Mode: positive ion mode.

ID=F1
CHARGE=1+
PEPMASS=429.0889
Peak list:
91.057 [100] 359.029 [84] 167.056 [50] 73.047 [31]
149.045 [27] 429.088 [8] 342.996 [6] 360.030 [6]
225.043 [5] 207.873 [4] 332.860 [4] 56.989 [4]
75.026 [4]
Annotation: Likely siloxane background ion. (p = 0.95). It comes off at 9.2 min.

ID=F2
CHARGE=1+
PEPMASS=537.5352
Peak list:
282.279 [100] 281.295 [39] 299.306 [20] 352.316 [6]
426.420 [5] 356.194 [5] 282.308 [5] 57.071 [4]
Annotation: Likely N-[2-(hexadecanoylamino)ethyl]hexadecanamide, CCCCCCCCCCCCCCCC(=O)NCCNC(=O)CCCCCCCCCCCCCCC or a close isomer (C34H68N2O2, [M+H]+). (p = 0.72). It comes off at 10.2 min.
Ranked candidates for C34H68N2O2 [M+H]+: N-[2-(hexadecanoylamino)ethyl]hexadecanamide, CCCCCCCCCCCCCCCC(=O)NCCNC(=O)CCCCCCCCCCCCCCC 72%; 2-hexyl-N-[2-(2-hexyldecanoylamino)ethyl]decanamide, CCCCCCCCC(CCCCCC)C(=O)NCCNC(=O)C(CCCCCC)CCCCCCCC 4%; not listed 24%
Assigned peaks: 57.071 C4H9+; 281.295 C18H37N2+; 282.279 C18H36NO+; 299.306 C18H39N2O+

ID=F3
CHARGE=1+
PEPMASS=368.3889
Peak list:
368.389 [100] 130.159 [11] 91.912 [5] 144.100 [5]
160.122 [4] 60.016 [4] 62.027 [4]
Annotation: Best ion formula, uncertain: C24H50NO+. It comes off at 9.8 min.

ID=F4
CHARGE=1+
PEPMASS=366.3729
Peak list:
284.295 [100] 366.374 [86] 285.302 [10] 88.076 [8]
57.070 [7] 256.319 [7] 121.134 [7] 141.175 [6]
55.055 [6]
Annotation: Likely N-cyclohexyloctadecanamide, CCCCCCCCCCCCCCCCCC(=O)NC1CCCCC1 or a close isomer (C24H47NO, [M+H]+). (p = 0.76). It comes off at 9.4 min.
Ranked candidates for C24H47NO [M+H]+: N-cyclohexyloctadecanamide, CCCCCCCCCCCCCCCCCC(=O)NC1CCCCC1 76%; not listed 24%
Assigned peaks: 55.055 C4H7+; 57.070 C4H9+; 88.076 C4H10NO+; 284.295 C18H38NO+ loss of C6H10; 366.374 C24H48NO+ precursor

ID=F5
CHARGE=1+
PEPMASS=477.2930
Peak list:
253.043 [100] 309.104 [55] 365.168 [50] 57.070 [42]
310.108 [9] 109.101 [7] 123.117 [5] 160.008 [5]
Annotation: Best ion formula, uncertain: C28H43FO3P+. (p = 0.62). It comes off at 9.4 min.
Ranked candidates for C28H42FO3P [M+H]+: CC(C)(C)c1ccc(OP(=O)(F)Oc2ccc(C(C)(C)C)cc2C(C)(C)C)c(C(C)(C)C)c1 49%; not listed 51%
Assigned peaks: 57.070 C4H9+; 109.101 C8H13+; 123.117 C9H15+; 253.043 C12H11FO3P+; 309.104 C16H19FO3P+ loss of C12H24; 365.168 C20H27FO3P+ loss of C8H16

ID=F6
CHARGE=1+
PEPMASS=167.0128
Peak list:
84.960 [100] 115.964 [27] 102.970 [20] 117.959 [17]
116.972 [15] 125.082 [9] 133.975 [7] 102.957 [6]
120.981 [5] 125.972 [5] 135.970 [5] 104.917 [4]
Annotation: Likely inorganic or metal-containing ion. (p = 0.80). It comes off at 10.2 min.

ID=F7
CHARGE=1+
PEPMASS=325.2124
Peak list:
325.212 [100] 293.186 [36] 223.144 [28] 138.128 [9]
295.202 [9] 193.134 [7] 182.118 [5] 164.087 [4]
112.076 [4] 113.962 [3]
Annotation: C17H29N2O4+; most likely C17H28N2O4 as [M+H]+. No structure assigned. (p = 0.83). It comes off at 10.8 min.
Assigned peaks: 112.076 C6H10NO+; 138.128 C9H16N+ loss of C8H13NO4; 182.118 C10H16NO2+ loss of C7H13NO2; 193.134 C11H17N2O+ loss of C6H12O3; 223.144 C12H19N2O2+ loss of C5H10O2; 293.186 C16H25N2O3+ loss of CH4O; 295.202 C16H27N2O3+ loss of CH2O; 325.212 C17H29N2O4+ precursor

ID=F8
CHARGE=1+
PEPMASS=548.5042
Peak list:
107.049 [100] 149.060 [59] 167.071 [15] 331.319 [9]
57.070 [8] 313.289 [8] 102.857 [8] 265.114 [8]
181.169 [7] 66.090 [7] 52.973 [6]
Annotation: Likely Irganox 1076, CCCCCCCCCCCCCCCCCCOC(=O)CCc1cc(C(C)(C)C)c(O)c(C(C)(C)C)c1 or a close isomer (C35H62O3, [M+NH4]+). (p = 0.81). It comes off at 10.9 min.
Ranked candidates for C35H62O3 [M+NH4]+: Irganox 1076, CCCCCCCCCCCCCCCCCCOC(=O)CCc1cc(C(C)(C)C)c(O)c(C(C)(C)C)c1 29%; hexacosyl 3-(4-hydroxyphenyl)propanoate, CCCCCCCCCCCCCCCCCCCCCCCCCCOC(=O)CCc1ccc(O)cc1 23%; not listed 48%
Assigned peaks: 57.070 C4H9+; 107.049 C7H7O+; 149.060 C9H9O2+; 167.071 C9H11O3+

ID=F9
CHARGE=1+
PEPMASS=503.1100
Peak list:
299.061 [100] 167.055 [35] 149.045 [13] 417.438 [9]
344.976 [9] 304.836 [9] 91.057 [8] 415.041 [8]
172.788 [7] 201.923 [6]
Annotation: Likely siloxane background ion. (p = 0.95). It comes off at 9.6 min.

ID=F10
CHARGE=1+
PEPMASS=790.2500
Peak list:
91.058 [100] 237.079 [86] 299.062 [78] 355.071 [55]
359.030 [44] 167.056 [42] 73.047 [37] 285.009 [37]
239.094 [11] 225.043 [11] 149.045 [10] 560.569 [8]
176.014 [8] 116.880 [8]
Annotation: Likely siloxane background ion. (p = 0.95). It comes off at 10.1 min.

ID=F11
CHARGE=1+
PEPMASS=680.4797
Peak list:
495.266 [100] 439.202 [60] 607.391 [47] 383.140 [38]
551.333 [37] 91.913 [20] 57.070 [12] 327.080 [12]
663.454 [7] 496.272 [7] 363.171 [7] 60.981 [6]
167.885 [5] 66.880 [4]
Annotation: [M+NH4]+ of C42H63O4P, probably Tris(2,4-di-tert-butylphenyl)phosphate, CC(C)(C)c1ccc(OP(=O)(Oc2ccc(C(C)(C)C)cc2C(C)(C)C)Oc2ccc(C(C)(C)C)cc2C(C)(C)C)c(C(C)(C)C)c1. (p = 0.83). It comes off at 10.5 min.
Ranked candidates for C42H63O4P [M+NH4]+: Tris(2,4-di-tert-butylphenyl)phosphate, CC(C)(C)c1ccc(OP(=O)(Oc2ccc(C(C)(C)C)cc2C(C)(C)C)Oc2ccc(C(C)(C)C)cc2C(C)(C)C)c(C(C)(C)C)c1 83%; not listed 17%
Assigned peaks: 57.070 C4H9+ (piece *C(C)(C)C); 363.171 C20H28O4P+; 383.140 C22H24O4P+; 439.202 C26H32O4P+; 495.266 C30H40O4P+ loss of C12H27N; 607.391 C38H56O4P+ loss of C4H11N; 663.454 C42H64O4P+ loss of NH3

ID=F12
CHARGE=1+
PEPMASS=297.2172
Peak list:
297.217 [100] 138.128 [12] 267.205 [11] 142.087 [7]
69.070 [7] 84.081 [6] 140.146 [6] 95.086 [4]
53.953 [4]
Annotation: Best ion formula, uncertain: C16H29N2O3+. (p = 0.83). It comes off at 9.6 min.
Assigned peaks: 69.070 C5H9+; 84.081 C5H10N+; 95.086 C7H11+; 138.128 C9H16N+ loss of C7H13NO3; 142.087 C7H12NO2+ loss of C9H17NO; 297.217 C16H29N2O3+ precursor

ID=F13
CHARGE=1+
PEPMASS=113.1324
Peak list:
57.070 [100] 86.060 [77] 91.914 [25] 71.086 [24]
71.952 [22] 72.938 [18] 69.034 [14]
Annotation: Ion formula C8H17+; adduct and structure open. It comes off at 10.2 min.

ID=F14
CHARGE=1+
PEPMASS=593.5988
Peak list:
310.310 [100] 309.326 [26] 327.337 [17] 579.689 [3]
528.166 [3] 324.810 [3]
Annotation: Likely CCCCCCCCCCCCCCCCCC(=O)NCCNC(=O)CCCCCCCCCCCCCCCCC or a close isomer (C38H76N2O2, [M+H]+). Class: Fatty Acyls. (p = 0.74). It comes off at 9.5 min.
Ranked candidates for C38H76N2O2 [M+H]+: CCCCCCCCCCCCCCCCCC(=O)NCCNC(=O)CCCCCCCCCCCCCCCCC 74%; not listed 26%
Assigned peaks: 309.326 C20H41N2+; 310.310 C20H40NO+; 327.337 C20H43N2O+

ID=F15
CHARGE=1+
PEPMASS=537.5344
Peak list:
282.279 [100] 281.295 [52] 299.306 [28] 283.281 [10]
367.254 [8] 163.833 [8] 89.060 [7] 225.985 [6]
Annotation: [M+H]+ of C34H68N2O2; a weak lead is N-[2-(hexadecanoylamino)ethyl]hexadecanamide, CCCCCCCCCCCCCCCC(=O)NCCNC(=O)CCCCCCCCCCCCCCC or something close to it. Class: Fatty Acyls. (p = 0.67). It comes off at 9.1 min.
Ranked candidates for C34H68N2O2 [M+H]+: N-[2-(hexadecanoylamino)ethyl]hexadecanamide, CCCCCCCCCCCCCCCC(=O)NCCNC(=O)CCCCCCCCCCCCCCC 67%; not listed 33%
Assigned peaks: 281.295 C18H37N2+; 282.279 C18H36NO+; 299.306 C18H39N2O+

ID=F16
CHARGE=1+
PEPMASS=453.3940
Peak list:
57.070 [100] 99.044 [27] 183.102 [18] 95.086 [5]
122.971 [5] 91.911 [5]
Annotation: Best ion formula, uncertain: C28H53O4+. (p = 0.65). It comes off at 9.7 min.
Assigned peaks: 57.070 C4H9+; 95.086 C7H11+; 99.044 C5H7O2+; 183.102 C10H15O3+

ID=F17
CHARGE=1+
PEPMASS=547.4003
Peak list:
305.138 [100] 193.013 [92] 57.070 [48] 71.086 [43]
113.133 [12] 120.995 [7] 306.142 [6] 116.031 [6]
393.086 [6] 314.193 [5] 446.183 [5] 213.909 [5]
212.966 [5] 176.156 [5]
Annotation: C33H55O6+; most likely C33H54O6 as [M+H]+. No structure assigned. Class: Benzene and substituted derivatives. (p = 0.99). It comes off at 9.7 min.
Ranked candidates for C33H54O6 [M+H]+: Tris(2-ethylhexyl)trimellitate, CCCCC(CC)COC(=O)c1ccc(C(=O)OCC(CC)CCCC)c(C(=O)OCC(CC)CCCC)c1 30%; tris(6-methylheptyl) benzene-1,2,4-tricarboxylate, CC(C)CCCCCOC(=O)c1ccc(C(=O)OCCCCCC(C)C)c(C(=O)OCCCCCC(C)C)c1 12%; trioctyl benzene-1,2,4-tricarboxylate, CCCCCCCCOC(=O)c1ccc(C(=O)OCCCCCCCC)c(C(=O)OCCCCCCCC)c1 11%; tris(2-ethylhexyl) benzene-1,2,3-tricarboxylate, CCCCC(CC)COC(=O)c1cccc(C(=O)OCC(CC)CCCC)c1C(=O)OCC(CC)CCCC 4%; tris(6-methylheptyl) benzene-1,2,3-tricarboxylate, CC(C)CCCCCOC(=O)c1cccc(C(=O)OCCCCCC(C)C)c1C(=O)OCCCCCC(C)C 4%; not listed 39%
Assigned peaks: 57.070 C4H9+; 71.086 C5H11+; 113.133 C8H17+; 193.013 C9H5O5+; 305.138 C17H21O5+

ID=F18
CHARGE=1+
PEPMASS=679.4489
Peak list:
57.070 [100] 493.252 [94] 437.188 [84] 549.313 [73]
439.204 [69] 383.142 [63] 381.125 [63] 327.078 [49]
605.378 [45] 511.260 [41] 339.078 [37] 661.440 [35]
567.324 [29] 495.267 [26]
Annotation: Neutral losses: H2O to 661.440. By mass alone: 57.070 C4H9+. Formula candidates: C42H64O5P+, score 0.40; C32H63N4O11+, score 0.09. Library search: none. It comes off at 9.7 min.

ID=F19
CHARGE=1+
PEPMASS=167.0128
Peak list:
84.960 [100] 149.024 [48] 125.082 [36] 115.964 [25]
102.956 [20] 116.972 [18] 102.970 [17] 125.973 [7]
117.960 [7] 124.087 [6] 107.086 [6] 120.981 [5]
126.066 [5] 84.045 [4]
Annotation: Formula: undetermined. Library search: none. It comes off at 9.7 min.

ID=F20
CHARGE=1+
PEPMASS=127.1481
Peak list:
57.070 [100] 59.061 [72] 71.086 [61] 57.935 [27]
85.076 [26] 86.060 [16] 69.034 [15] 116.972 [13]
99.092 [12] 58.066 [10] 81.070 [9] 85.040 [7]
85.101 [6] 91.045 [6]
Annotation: Ion formula C9H19+; adduct and structure open. It comes off at 9.3 min.

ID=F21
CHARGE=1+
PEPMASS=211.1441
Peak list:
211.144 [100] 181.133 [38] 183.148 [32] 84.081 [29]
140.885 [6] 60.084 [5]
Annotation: C11H19N2O2+; most likely C11H18N2O2 as [M+H]+. No structure assigned. Class: Carboxylic acids and derivatives. (p = 0.81). It comes off at 9.3 min.
Ranked candidates for C11H18N2O2 [M+H]+: CC(C)C1N=C(O)C2(C)CCCN2C1=O 15%; not listed 85%
Assigned peaks: 84.081 C5H10N+ loss of C6H9NO2; 181.133 C10H17N2O+ loss of CH2O; 183.148 C10H19N2O+ loss of CO; 211.144 C11H19N2O2+ precursor

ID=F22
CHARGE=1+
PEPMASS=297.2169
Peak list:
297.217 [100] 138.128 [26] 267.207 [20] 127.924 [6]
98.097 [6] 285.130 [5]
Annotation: C16H29N2O3+; most likely C16H28N2O3 as [M+H]+. No structure assigned. (p = 0.75). It comes off at 10.3 min.
Assigned peaks: 98.097 C6H12N+ loss of C10H17NO3; 138.128 C9H16N+ loss of C7H13NO3; 267.207 C15H27N2O2+ loss of CH2O; 297.217 C16H29N2O3+ precursor

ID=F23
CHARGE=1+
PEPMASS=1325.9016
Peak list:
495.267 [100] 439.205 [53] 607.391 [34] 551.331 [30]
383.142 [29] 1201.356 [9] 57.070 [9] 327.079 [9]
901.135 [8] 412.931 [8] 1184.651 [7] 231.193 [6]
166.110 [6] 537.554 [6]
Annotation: [2M+H]+ of C42H63O4P, probably Tris(2,4-di-tert-butylphenyl)phosphate, CC(C)(C)c1ccc(OP(=O)(Oc2ccc(C(C)(C)C)cc2C(C)(C)C)Oc2ccc(C(C)(C)C)cc2C(C)(C)C)c(C(C)(C)C)c1. Another ion of the same compound would help confirm this. (p = 0.77). It comes off at 10.5 min.
Assigned peaks: 57.070 C4H9+ (piece *C(C)(C)C)

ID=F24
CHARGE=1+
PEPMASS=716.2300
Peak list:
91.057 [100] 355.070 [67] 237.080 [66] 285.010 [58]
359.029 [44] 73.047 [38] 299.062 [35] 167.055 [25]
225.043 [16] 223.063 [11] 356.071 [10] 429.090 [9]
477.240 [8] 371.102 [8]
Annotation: Likely siloxane background ion. (p = 0.95). It comes off at 9.8 min.

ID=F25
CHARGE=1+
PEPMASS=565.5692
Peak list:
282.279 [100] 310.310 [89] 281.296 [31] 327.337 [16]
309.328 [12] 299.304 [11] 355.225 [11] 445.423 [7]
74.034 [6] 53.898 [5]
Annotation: Likely N-[2-(hexadecanoylamino)ethyl]octadecanamide, CCCCCCCCCCCCCCCCCC(=O)NCCNC(=O)CCCCCCCCCCCCCCC or a close isomer (C36H72N2O2, [M+H]+). Class: Fatty Acyls. (p = 0.73). It comes off at 9.4 min.
Ranked candidates for C36H72N2O2 [M+H]+: N-[2-(hexadecanoylamino)ethyl]octadecanamide, CCCCCCCCCCCCCCCCCC(=O)NCCNC(=O)CCCCCCCCCCCCCCC 73%; not listed 27%
Assigned peaks: 281.296 C18H37N2+; 282.279 C18H36NO+; 309.328 C20H41N2+; 310.310 C20H40NO+; 327.337 C20H43N2O+

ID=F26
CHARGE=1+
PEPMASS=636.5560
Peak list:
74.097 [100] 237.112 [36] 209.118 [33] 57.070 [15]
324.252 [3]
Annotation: Formula candidates: C39H74NO5+, score 0.86. If C39H74NO5+: fragments: 237.112 C13H17O4+, 209.118 C12H17O3+, 57.070 C4H9+. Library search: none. It comes off at 10.3 min.

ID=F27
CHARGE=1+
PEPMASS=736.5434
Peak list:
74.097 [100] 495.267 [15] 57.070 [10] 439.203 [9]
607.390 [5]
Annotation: By mass alone: 74.097 C4H12N+, 57.070 C4H9+. Formula candidates: C46H75NO4P+, score 0.11. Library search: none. It comes off at 9.8 min.

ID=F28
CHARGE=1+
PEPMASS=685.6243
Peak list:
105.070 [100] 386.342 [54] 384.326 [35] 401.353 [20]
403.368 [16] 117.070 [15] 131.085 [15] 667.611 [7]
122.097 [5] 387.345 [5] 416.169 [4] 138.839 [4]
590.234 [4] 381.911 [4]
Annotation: C44H81N2O3+; most likely C44H80N2O3 as [M+H]+. No structure assigned. Class: Fatty Acyls. (p = 0.83). It comes off at 10.2 min.
Ranked candidates for C44H80N2O3 [M+H]+: CCCCCCCCCCCCCCCCCC(=O)NCc1cccc(CNC(=O)CCCCCCCCCCC(O)CCCCCC)c1 30%; not listed 70%
Assigned peaks: 105.070 C8H9+; 117.070 C9H9+; 122.097 C8H12N+; 131.085 C10H11+; 384.326 C26H42NO+; 386.342 C26H44NO+; 401.353 C26H45N2O+; 403.368 C26H47N2O+; 667.611 C44H79N2O2+ loss of H2O

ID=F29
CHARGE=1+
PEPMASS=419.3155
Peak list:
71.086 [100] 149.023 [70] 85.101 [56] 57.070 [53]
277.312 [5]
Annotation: Formula candidates: C26H43O4+, score 0.89. The first would be C26H42O4 as [M+H]+. If C26H43O4+: assigned ions: 149.023 C8H5O3+, 85.101 C6H13+, 71.086 C5H11+, 57.070 C4H9+. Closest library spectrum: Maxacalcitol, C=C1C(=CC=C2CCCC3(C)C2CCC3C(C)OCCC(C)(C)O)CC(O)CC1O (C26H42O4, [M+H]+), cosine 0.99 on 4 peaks; too weak to name it. It comes off at 9.2 min.

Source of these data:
MS platform: Q Exactive
This injection: run type: standard; material: standard mix
Title: SEED - Saliva Dataset
